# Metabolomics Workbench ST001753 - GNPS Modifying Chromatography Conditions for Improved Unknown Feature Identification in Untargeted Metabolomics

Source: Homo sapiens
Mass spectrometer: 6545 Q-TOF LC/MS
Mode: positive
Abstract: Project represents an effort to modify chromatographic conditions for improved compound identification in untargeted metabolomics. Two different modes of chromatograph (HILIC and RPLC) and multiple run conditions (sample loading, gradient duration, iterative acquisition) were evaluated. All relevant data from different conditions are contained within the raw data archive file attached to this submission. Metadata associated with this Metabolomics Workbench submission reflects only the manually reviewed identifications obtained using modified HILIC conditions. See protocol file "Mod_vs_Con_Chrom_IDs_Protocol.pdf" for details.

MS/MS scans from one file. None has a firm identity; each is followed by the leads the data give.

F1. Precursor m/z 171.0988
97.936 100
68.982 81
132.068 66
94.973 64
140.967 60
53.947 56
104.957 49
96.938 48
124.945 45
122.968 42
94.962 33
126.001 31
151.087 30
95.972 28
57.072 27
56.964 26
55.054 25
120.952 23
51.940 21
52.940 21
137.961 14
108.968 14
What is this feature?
Unknown.

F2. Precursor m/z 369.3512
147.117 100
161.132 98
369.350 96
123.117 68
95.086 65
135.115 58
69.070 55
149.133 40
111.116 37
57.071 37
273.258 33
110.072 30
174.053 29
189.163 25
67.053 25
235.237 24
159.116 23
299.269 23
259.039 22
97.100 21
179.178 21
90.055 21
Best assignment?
Tentatively Cholesterol, CC(C)CCCC(C)C1CCC2C3CC=C4CC(O)CCC4(C)C3CCC12C or a related isomer (C27H46O, [M+H-H2O]+).

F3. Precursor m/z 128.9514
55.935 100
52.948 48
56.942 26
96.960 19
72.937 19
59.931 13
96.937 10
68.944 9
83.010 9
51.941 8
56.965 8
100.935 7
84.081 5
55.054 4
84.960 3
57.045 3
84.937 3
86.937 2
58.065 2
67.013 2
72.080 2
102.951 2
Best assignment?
Reads as inorganic or metal-containing ion. Estimated probability 0.80.

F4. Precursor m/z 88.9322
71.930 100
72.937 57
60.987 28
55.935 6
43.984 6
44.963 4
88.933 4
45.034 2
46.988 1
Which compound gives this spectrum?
Reads as inorganic or metal-containing ion. Estimated probability 0.80.

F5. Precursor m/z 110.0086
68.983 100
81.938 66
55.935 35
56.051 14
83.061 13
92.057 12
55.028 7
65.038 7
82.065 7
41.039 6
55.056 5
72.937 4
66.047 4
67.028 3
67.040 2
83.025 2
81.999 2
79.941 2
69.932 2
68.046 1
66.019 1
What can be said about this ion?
Reads as inorganic or metal-containing ion. Estimated probability 0.80.

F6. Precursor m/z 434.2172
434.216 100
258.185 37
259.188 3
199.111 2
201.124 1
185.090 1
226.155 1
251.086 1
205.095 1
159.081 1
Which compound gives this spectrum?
Tentatively dextrorphan O-glucuronide, CN1CCC23CCCCC2C1Cc1ccc(OC2OC(C(=O)O)C(O)C(O)C2O)cc13 or a related isomer (C23H31NO7, [M+H]+). Estimated probability 0.68.
Assigned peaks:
199.111 C14H15O+
258.185 C17H24NO+
434.216 C23H32NO7+ precursor
Chance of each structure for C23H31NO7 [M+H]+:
dextrorphan O-glucuronide, CN1CCC23CCCCC2C1Cc1ccc(OC2OC(C(=O)O)C(O)C(O)C2O)cc13 0.68
C[N+]1(C2OC(C(=O)[O-])C(O)C(O)C2O)CCC23CCCCC2C1Cc1ccc(O)cc13 (in silico) 0.03
none of these 0.29

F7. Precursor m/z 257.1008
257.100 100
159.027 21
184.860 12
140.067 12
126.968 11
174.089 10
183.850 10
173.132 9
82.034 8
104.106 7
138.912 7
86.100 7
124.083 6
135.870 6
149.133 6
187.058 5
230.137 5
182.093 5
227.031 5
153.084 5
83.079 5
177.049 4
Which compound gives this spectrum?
Low-mass fragments fit 104.106 C5H14NO+. Possible markers: 104.106 (choline).

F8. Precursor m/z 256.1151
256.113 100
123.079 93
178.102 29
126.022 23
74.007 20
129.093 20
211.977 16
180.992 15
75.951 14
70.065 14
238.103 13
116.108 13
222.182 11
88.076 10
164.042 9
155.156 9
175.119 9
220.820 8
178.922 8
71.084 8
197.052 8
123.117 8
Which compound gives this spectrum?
Low-mass fragments fit 88.076 C4H10NO+, 70.065 C4H8N+.

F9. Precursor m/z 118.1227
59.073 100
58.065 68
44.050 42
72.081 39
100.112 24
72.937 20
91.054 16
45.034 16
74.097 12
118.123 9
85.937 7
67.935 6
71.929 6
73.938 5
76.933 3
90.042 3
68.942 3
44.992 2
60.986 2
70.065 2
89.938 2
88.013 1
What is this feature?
Likely N,N-Diethylethanolamine, CCN(CC)CCO (C6H15NO, [M+H]+). Class: Organonitrogen compounds. Estimated probability 0.78.
Assigned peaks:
44.050 C2H6N+
45.034 C2H5O+
58.065 C3H8N+
72.081 C4H10N+
100.112 C6H14N+
118.123 C6H16NO+ precursor
Chance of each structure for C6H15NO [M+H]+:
N,N-Diethylethanolamine, CCN(CC)CCO 0.78
none of these 0.22

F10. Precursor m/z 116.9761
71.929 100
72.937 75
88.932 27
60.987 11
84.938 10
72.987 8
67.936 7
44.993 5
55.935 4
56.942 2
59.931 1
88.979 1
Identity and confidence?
Reads as inorganic or metal-containing ion. Estimated probability 0.80.

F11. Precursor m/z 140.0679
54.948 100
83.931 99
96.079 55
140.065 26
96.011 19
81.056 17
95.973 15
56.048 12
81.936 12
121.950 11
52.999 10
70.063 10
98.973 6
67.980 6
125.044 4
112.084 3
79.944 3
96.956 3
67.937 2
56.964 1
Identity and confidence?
Ion formula probably C5H11NNaO2+. This spectrum alone may not be enough to confirm it. Some main peaks are unassigned, so the spectrum may be mixed.

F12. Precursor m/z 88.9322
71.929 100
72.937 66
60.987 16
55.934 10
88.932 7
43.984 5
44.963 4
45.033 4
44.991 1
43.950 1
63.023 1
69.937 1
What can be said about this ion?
Reads as inorganic or metal-containing ion. Estimated probability 0.80.

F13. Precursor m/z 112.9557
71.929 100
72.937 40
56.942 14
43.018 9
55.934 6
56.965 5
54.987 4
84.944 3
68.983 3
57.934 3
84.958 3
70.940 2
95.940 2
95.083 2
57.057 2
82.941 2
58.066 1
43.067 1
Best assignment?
Reads as inorganic or metal-containing ion. Estimated probability 0.80.

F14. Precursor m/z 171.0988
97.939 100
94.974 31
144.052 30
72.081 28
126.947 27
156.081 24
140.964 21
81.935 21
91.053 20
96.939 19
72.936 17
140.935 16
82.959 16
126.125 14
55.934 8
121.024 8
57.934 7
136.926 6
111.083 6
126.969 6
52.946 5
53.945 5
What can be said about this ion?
No confident match or formula.

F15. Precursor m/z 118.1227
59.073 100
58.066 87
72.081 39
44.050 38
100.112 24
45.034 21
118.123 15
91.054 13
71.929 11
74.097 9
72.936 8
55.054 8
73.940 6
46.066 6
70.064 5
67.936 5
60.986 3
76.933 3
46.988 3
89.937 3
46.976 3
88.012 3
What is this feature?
Likely N,N-Diethylethanolamine, CCN(CC)CCO (C6H15NO, [M+H]+). Class: Organonitrogen compounds. Estimated probability 0.79.
Assigned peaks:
44.050 C2H6N+
45.034 C2H5O+
46.066 C2H8N+
55.054 C4H7+
58.066 C3H8N+
70.064 C4H8N+
72.081 C4H10N+
74.097 C4H12N+
100.112 C6H14N+
118.123 C6H16NO+ precursor
Chance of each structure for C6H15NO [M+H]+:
N,N-Diethylethanolamine, CCN(CC)CCO 0.79
none of these 0.21
